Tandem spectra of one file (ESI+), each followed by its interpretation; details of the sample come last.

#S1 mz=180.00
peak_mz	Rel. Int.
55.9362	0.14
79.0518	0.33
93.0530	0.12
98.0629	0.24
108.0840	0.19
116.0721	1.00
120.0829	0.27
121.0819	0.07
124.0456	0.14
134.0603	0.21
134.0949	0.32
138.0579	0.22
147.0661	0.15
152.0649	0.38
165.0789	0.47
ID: Reads as inorganic or metal-containing ion. This scan alone may not settle the call. (p = 0.78). tR 93 s.

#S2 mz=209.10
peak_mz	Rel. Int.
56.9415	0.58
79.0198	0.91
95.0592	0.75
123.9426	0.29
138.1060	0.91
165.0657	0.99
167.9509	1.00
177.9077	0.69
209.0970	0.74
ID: Reads as inorganic or metal-containing ion. This scan alone may not settle the call. (p = 0.78). tR 93 s.

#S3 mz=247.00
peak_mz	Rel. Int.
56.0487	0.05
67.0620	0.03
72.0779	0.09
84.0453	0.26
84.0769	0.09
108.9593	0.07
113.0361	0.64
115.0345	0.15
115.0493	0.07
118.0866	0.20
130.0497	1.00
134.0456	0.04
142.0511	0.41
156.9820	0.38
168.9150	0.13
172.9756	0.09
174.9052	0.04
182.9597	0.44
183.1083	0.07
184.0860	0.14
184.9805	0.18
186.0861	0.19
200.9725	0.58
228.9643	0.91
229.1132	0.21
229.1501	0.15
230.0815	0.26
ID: Reads as inorganic or metal-containing ion. This scan alone may not settle the call. (p = 0.78). tR 93 s.

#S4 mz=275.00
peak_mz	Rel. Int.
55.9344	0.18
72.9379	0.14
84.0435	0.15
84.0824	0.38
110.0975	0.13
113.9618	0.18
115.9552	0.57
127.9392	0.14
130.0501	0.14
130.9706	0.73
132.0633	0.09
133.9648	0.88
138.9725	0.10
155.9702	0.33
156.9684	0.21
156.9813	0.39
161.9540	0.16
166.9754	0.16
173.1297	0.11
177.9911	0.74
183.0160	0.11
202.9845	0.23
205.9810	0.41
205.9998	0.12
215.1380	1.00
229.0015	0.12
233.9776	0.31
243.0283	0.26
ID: Reads as inorganic or metal-containing ion. This scan alone may not settle the call. (p = 0.78). tR 93 s.

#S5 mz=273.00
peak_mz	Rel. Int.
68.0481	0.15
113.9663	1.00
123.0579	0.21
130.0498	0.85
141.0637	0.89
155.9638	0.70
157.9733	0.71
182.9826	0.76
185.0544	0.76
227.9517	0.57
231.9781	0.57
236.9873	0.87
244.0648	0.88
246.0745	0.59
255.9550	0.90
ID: Reads as inorganic or metal-containing ion. This scan alone may not settle the call. (p = 0.78). tR 93 s.

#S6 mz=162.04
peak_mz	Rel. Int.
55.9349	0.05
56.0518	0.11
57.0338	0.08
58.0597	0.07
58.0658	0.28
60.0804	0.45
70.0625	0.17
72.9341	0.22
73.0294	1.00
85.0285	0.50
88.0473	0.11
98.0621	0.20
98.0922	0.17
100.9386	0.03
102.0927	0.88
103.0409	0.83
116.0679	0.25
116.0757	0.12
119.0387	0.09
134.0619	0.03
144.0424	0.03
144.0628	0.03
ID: Low-mass fragments fit 85.0285 C4H5O2+, 57.0338 C3H5O+. Possible markers: 85.0285 (the acylcarnitine marker). No formula scored well. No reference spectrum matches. tR 93 s.

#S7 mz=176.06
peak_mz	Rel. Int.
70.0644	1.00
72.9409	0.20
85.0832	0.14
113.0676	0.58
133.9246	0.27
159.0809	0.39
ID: Reads as inorganic or metal-containing ion. This scan alone may not settle the call. (p = 0.78). tR 94 s.

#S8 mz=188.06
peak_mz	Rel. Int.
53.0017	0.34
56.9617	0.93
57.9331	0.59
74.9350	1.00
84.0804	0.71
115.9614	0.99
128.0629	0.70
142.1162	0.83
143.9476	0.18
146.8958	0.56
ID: Reads as inorganic or metal-containing ion. This scan alone may not settle the call. (p = 0.78). tR 94 s.

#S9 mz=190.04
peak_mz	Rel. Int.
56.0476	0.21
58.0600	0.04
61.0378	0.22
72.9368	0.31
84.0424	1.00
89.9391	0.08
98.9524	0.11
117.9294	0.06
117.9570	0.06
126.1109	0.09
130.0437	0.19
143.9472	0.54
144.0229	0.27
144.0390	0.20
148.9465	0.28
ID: Reads as inorganic or metal-containing ion. This scan alone may not settle the call. (p = 0.78). tR 94 s.

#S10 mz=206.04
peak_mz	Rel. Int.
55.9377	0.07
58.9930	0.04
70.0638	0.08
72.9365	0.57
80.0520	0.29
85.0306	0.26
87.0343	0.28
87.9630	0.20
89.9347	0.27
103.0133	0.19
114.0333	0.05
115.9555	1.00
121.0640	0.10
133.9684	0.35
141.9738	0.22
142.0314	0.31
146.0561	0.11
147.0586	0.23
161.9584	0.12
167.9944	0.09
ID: Reads as inorganic or metal-containing ion. This scan alone may not settle the call. (p = 0.78). tR 94 s.

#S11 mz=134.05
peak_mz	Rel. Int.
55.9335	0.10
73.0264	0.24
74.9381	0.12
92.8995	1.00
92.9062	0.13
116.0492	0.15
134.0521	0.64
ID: Reads as inorganic or metal-containing ion. (p = 0.80). tR 94 s.

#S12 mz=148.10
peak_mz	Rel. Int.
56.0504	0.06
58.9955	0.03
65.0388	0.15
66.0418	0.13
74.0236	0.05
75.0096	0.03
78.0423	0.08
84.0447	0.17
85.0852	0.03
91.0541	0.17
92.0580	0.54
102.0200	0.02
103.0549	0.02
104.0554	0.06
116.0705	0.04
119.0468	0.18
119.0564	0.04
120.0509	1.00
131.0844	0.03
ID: Reads as inorganic or metal-containing ion. This scan alone may not settle the call. (p = 0.78). tR 94 s.

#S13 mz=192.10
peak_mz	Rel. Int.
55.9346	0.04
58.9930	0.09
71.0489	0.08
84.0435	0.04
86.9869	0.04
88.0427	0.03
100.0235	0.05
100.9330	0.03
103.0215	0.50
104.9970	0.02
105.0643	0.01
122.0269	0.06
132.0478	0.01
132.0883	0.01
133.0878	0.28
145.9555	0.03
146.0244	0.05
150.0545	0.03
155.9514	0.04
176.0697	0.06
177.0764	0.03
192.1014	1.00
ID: Reads as inorganic or metal-containing ion. This scan alone may not settle the call. (p = 0.78). tR 94 s.

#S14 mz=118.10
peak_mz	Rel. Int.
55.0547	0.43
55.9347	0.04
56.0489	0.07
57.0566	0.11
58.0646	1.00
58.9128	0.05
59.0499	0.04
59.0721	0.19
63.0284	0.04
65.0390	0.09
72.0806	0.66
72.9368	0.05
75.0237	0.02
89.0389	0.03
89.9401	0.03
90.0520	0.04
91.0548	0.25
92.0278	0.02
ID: No formula scored well. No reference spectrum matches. tR 94 s.

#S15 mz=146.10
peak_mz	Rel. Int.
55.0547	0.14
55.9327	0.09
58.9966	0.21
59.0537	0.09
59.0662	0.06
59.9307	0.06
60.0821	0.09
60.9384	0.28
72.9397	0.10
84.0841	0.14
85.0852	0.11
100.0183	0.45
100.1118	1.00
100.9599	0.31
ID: Reads as inorganic or metal-containing ion. This scan alone may not settle the call. (p = 0.78). tR 94 s.

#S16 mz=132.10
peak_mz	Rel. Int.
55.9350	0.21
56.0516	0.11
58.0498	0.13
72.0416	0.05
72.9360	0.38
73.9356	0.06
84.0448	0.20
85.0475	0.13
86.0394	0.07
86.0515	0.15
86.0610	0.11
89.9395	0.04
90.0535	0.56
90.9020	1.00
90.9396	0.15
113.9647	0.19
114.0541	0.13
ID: No formula scored well. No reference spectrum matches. tR 94 s.

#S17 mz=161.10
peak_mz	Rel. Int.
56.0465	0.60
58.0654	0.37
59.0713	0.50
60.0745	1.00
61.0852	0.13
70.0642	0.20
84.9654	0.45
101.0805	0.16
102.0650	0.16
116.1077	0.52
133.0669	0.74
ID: Reads as inorganic or metal-containing ion. This scan alone may not settle the call. (p = 0.78). tR 95 s.

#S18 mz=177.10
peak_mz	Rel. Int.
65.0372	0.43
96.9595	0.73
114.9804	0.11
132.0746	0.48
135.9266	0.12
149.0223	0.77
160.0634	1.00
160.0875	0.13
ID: Reads as inorganic or metal-containing ion. This scan alone may not settle the call. (p = 0.78). tR 95 s.

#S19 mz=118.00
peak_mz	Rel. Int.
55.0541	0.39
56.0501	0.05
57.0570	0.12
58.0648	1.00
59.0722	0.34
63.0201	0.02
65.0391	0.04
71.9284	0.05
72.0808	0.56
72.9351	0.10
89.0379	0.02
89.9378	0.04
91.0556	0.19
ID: Reads as inorganic or metal-containing ion. This scan alone may not settle the call. (p = 0.78). tR 95 s.

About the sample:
Species: Mus musculus
Mass spectrometer: ABI Sciex 5600 TripleTOF
Preparation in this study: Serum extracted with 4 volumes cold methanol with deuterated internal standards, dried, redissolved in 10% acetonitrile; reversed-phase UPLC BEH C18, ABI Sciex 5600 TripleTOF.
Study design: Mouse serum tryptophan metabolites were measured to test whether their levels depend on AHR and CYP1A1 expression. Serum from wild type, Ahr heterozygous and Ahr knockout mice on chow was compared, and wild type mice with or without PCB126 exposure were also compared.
Sample: genotype: wild type; material: serum; treatment: none (chow diet); chromatography: Reversed phase; ACQUITY UPLC BEH C18 (100 x 2.1mm,1.7um)
Study: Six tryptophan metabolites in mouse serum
